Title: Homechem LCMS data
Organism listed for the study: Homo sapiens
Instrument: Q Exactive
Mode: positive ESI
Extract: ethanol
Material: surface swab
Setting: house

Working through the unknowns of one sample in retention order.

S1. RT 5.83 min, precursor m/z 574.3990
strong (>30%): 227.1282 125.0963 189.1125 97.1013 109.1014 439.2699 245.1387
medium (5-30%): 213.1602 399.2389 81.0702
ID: By mass alone: 125.0963 C8H13O+, 109.1014 C8H13+, 97.1013 C7H13+, 81.0702 C6H9+. No formula scored well. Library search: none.

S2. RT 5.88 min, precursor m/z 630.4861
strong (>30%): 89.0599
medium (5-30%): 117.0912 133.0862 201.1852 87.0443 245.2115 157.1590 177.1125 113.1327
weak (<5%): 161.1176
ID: By mass alone: 157.1590 C10H21O+, 133.0862 C6H13O3+, 117.0912 C6H13O2+, 113.1327 C8H17+, 89.0599 C4H9O2+, 87.0443 C4H7O2+. Possible markers: 133.0862 (polyethylene glycol unit), 89.0599 (polyethylene glycol unit). No formula scored well. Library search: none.

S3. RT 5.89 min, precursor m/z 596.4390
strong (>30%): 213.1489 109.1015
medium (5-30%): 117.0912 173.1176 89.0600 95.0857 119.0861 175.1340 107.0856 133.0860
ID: By mass alone: 173.1176 C9H17O3+, 133.0860 C6H13O3+, 119.0861 C9H11+, 117.0912 C6H13O2+, 109.1015 C8H13+, 107.0856 C8H11+, 95.0857 C7H11+, 89.0600 C4H9O2+. No formula scored well. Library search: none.

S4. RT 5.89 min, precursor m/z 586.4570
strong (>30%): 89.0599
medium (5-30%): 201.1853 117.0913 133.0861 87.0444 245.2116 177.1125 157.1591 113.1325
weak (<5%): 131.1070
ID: By mass alone: 157.1591 C10H21O+, 133.0861 C6H13O3+, 117.0913 C6H13O2+, 113.1325 C8H17+, 89.0599 C4H9O2+, 87.0444 C4H7O2+. Possible markers: 89.0599 (polyethylene glycol unit). No formula scored well. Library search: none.

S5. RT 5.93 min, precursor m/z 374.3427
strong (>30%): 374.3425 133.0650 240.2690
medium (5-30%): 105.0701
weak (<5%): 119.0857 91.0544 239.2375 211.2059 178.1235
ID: C25H44NO+; most likely C25H44NO as [M]+. No structure assigned. Estimated probability 0.80.
Peak assignments: 105.0701: C8H9+ | 119.0857: C9H11+ | 133.0650: C9H9O+ | 240.2690: C16H34N+ | 374.3425: precursor
Structure candidates for C25H44NO [M]+, most likely first: CCCCCCCCCCCCCC[N+](C)(C)Cc1ccc(C(C)=O)cc1 (in silico) (0.20) | none of these (0.80)

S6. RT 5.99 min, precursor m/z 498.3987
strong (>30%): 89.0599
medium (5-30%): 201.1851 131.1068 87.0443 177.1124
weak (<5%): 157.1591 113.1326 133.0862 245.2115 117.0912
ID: [M+NH4]+ of C25H52O8; a weak lead is CCCCCCCCOCCOCCOCCOCCOCCOCCOCCOC(C)C or something close to it. Likely class: Organooxygen compounds. Estimated probability 0.50.
Peak assignments: 87.0443: C4H7O2+ | 89.0599: C4H9O2+ | 131.1068: C7H15O2+ | 157.1591: C10H21O+ | 177.1124: C8H17O4+ | 201.1851: C12H25O2+
Structure candidates for C25H52O8 [M+NH4]+, most likely first: CCCCCCCCOCCOCCOCCOCCOCCOCCOCCOC(C)C (0.41) | none of these (0.59)

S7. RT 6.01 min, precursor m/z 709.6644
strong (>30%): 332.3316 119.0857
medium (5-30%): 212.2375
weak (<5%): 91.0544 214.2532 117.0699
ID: By mass alone: 119.0857 C9H11+. Tentative formulas, best first: C44H89N2O2S+ (100% of fragment height). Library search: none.

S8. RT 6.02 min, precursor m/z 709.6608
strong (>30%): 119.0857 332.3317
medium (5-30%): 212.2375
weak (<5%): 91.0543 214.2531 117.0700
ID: Tentative formulas, best first: C47H85N2O2+ (100% of fragment height). If C47H85N2O2+: fragments: 332.3317 C23H42N+, 212.2375 C14H30N+, 119.0857 C9H11+, 91.0543 C7H7+. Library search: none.
